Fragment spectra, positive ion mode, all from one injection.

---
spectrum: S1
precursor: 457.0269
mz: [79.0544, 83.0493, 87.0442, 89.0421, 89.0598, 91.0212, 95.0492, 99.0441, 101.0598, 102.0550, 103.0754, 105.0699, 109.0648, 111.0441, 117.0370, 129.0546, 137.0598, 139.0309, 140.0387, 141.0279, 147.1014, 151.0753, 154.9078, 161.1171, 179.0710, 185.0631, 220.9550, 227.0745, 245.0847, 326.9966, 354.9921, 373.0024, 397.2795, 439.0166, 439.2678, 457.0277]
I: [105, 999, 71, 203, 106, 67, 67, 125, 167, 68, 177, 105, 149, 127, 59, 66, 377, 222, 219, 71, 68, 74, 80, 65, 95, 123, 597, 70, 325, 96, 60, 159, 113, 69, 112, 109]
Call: Fragments with one fitting formula: 161.1171 C8H17O3+, 147.1014 C7H15O3+, 129.0546 C6H9O3+, 111.0441 C6H7O2+, 109.0648 C7H9O+, 105.0699 C8H9+, 103.0754 C5H11O2+, 102.0550 C4H8NO2+, 101.0598 C5H9O2+, 99.0441 C5H7O2+, 95.0492 C6H7O+, 89.0598 C4H9O2+, 87.0442 C4H7O2+, 83.0493 C5H7O+, 79.0544 C6H7+. It comes off at 6.0 min.

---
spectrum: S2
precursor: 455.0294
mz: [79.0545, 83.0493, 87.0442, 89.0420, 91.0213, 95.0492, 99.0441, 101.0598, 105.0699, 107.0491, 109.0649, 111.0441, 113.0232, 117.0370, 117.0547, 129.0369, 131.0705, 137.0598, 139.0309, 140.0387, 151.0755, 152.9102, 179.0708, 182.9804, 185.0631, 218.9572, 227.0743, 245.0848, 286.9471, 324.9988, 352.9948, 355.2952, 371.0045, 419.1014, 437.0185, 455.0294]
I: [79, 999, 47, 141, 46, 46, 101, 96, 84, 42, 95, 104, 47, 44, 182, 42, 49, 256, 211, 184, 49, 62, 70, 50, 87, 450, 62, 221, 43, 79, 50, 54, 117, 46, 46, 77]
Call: Fragments with one fitting formula: 117.0547 C5H9O3+, 111.0441 C6H7O2+, 109.0649 C7H9O+, 105.0699 C8H9+, 101.0598 C5H9O2+, 99.0441 C5H7O2+, 83.0493 C5H7O+, 79.0545 C6H7+. It comes off at 6.0 min.

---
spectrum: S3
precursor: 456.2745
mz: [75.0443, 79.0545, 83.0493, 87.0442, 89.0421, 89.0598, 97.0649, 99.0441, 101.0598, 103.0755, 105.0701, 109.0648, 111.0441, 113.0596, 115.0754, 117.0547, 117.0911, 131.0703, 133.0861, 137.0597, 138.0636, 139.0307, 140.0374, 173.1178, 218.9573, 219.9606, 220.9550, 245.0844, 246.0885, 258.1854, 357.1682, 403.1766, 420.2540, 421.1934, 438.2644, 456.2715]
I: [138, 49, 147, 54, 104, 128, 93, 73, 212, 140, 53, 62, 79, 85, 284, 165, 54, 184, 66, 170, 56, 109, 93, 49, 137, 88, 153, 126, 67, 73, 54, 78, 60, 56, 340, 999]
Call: Mass differences fit H2O to 438.2644, 2 H2O to 420.2540. Fragments with one fitting formula: 173.1178 C9H17O3+, 133.0861 C6H13O3+, 131.0703 C6H11O3+, 117.0911 C6H13O2+, 117.0547 C5H9O3+, 115.0754 C6H11O2+, 113.0596 C6H9O2+, 111.0441 C6H7O2+, 109.0648 C7H9O+, 105.0701 C8H9+, 103.0755 C5H11O2+, 101.0598 C5H9O2+, 99.0441 C5H7O2+, 97.0649 C6H9O+, 89.0598 C4H9O2+, 87.0442 C4H7O2+, 83.0493 C5H7O+, 79.0545 C6H7+, 75.0443 C3H7O2+. It comes off at 6.0 min.

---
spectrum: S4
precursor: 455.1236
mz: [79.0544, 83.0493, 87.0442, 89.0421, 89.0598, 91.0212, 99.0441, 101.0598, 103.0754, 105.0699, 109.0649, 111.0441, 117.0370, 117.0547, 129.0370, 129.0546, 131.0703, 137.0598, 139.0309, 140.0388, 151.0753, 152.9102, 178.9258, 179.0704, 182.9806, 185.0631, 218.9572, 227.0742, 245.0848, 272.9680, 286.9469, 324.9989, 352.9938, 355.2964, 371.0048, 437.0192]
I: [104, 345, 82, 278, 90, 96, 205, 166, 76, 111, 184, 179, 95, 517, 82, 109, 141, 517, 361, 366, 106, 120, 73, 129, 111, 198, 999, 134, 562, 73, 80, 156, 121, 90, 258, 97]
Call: Fragments with one fitting formula: 131.0703 C6H11O3+, 129.0546 C6H9O3+, 117.0547 C5H9O3+, 111.0441 C6H7O2+, 109.0649 C7H9O+, 105.0699 C8H9+, 103.0754 C5H11O2+, 101.0598 C5H9O2+, 99.0441 C5H7O2+, 89.0598 C4H9O2+, 87.0442 C4H7O2+, 83.0493 C5H7O+, 79.0544 C6H7+. It comes off at 6.0 min.

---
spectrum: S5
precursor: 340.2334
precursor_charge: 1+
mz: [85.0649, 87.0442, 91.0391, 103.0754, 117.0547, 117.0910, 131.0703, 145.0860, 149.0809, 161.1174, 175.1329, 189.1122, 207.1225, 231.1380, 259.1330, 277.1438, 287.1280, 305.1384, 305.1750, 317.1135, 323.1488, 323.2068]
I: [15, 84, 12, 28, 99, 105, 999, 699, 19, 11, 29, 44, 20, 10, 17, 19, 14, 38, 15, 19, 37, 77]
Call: Likely formula C15H30O7 ([M+NH4]+, ion C15H34NO7+). A better scan would help confirm this. It comes off at 6.0 min.
Annotated peaks: 87.0442 = C4H7O2+ | 117.0547 = C5H9O3+ | 117.0910 = C6H13O2+ | 131.0703 = C6H11O3+ | 145.0860 = C7H13O3+ | 323.2068 = C15H31O7+

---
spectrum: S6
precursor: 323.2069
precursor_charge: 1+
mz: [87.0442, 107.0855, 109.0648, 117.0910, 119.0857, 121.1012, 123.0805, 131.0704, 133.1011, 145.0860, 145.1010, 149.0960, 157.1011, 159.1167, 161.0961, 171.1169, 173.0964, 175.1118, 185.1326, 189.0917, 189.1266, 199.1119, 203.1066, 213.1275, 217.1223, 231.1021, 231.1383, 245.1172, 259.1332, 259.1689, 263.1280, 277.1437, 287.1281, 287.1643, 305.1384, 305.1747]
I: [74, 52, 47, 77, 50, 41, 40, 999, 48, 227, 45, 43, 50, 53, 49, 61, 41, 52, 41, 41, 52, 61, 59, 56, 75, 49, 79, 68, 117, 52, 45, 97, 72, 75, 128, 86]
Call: Fragments with one fitting formula: 145.0860 C7H13O3+, 131.0704 C6H11O3+, 119.0857 C9H11+, 117.0910 C6H13O2+, 107.0855 C8H11+, 87.0442 C4H7O2+. Formula candidates: C15H31O7+ 0.10. It comes off at 6.1 min.

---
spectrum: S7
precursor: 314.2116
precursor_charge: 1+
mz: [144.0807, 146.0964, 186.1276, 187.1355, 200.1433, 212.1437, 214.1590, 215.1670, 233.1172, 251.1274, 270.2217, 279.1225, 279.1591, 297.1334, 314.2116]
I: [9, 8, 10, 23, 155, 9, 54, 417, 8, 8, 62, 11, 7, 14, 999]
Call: The ion is C20H28NO2+. A better scan would help confirm this. It comes off at 6.1 min.
Annotated peaks: 200.1433 = C14H18N+ | 214.1590 = C15H20N+ | 215.1670 = C15H21N+• | 270.2217 = C19H28N+ | 314.2116 = C20H28NO2+ (precursor)

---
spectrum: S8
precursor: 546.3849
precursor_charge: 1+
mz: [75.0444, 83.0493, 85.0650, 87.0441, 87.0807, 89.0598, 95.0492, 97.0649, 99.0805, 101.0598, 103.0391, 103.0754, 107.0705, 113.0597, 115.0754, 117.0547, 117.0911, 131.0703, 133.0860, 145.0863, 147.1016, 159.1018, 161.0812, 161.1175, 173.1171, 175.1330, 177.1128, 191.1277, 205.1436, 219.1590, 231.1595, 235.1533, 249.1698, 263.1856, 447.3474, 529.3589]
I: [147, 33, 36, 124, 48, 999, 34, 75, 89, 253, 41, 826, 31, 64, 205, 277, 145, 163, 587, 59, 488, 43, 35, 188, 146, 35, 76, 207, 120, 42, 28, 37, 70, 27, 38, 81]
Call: Ion formula probably C25H56NO11+. It comes off at 6.2 min.
Chance of each structure for C25H52O11 [M+NH4]+: 0.24 CCCCOCCOCCOCCOCCOCCOCCOCCOCCOCCOCCOC | 0.76 not listed
Annotated peaks: 75.0444 = C3H7O2+ | 87.0441 = C4H7O2+ | 87.0807 = C5H11O+ | 89.0598 = C4H9O2+ | 97.0649 = C6H9O+ | 99.0805 = C6H11O+ | 101.0598 = C5H9O2+ | 103.0391 = C4H7O3+ | 103.0754 = C5H11O2+ | 113.0597 = C6H9O2+ | 115.0754 = C6H11O2+ | 117.0547 = C5H9O3+ | 117.0911 = C6H13O2+ | 131.0703 = C6H11O3+ | 133.0860 = C6H13O3+ | 145.0863 = C7H13O3+ | 147.1016 = C7H15O3+ | 159.1018 = C8H15O3+ | 161.1175 = C8H17O3+ | 173.1171 = C9H17O3+ | 177.1128 = C8H17O4+ | 191.1277 = C9H19O4+ | 205.1436 = C10H21O4+ | 219.1590 = C11H23O4+ | 249.1698 = C12H25O5+ | 529.3589 = C25H53O11+

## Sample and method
Source given for the study: environmental samples
Instrument: Q Exactive
Sample metadata: setting: dark incubation experiment; extract: PPL solid-phase extraction, methanol eluate; material: seawater dissolved organic matter extract
Title: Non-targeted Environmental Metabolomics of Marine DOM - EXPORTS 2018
